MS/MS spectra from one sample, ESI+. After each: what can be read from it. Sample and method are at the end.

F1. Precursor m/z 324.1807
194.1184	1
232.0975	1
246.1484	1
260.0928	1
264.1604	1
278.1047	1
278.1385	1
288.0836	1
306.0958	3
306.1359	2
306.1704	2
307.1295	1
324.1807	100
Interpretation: No confident match or formula. tR 42 s.

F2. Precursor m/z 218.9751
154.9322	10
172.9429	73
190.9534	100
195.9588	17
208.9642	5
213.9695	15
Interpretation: Reads as inorganic or metal-containing ion. tR 43 s.

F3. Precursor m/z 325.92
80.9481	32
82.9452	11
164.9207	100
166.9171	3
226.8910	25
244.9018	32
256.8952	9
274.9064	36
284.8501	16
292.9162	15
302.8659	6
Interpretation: Reads as inorganic or metal-containing ion. tR 36 s.

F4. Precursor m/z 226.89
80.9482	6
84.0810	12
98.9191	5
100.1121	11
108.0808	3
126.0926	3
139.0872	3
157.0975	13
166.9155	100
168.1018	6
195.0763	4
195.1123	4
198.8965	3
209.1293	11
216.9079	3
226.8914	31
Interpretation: Reads as inorganic or metal-containing ion. tR 38 s.

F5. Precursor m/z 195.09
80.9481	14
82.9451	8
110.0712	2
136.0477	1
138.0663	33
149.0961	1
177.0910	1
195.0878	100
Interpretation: Unknown. tR 37 s.

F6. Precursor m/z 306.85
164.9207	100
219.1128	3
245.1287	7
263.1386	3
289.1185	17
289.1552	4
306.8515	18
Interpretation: Reads as inorganic or metal-containing ion. tR 39 s.

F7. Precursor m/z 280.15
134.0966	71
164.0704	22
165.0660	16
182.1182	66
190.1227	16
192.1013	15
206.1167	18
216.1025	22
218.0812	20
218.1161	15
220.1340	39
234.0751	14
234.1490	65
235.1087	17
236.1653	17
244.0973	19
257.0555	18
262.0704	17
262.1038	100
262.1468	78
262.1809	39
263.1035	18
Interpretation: Small ions: 134.0966 C9H12N+. tR 119 s.

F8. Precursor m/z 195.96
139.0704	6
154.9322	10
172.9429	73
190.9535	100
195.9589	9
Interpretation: Reads as inorganic or metal-containing ion. tR 44 s.

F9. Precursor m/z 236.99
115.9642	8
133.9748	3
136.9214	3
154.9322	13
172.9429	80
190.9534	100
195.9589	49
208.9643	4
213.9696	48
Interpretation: Reads as inorganic or metal-containing ion. tR 44 s.

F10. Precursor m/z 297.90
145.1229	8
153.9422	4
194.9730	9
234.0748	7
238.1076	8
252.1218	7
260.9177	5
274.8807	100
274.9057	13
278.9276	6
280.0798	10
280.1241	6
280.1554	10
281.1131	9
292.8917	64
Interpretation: Reads as inorganic or metal-containing ion. tR 43 s.

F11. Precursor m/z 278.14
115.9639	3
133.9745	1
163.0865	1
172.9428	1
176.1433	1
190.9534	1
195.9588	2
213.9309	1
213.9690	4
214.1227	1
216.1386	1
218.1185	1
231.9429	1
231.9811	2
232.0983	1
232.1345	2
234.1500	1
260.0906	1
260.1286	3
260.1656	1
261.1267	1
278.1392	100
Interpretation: No confident match or formula. tR 42 s.

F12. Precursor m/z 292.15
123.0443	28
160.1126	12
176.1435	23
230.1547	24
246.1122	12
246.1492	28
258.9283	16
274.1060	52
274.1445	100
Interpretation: Small ions: 160.1126 C11H14N+. tR 42 s.

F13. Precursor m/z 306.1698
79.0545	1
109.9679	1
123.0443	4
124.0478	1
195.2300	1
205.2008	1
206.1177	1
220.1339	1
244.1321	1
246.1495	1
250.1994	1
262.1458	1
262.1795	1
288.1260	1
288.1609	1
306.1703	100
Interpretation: Small ions: 123.0443 C7H7O2+, 79.0545 C6H7+. tR 43 s.

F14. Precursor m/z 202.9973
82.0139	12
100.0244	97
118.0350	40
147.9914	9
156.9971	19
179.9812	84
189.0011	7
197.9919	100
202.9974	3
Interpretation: Reads as magnesium adduct ion (MgC4H7N2O4S+). tR 45 s.

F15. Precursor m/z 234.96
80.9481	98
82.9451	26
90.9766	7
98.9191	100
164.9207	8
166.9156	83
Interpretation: Reads as inorganic or metal-containing ion. tR 36 s.

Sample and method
Study organism: Pseudonitzschia
Instrument: Q-Exactive
Data set: Pseudonitzschia Metabolomes
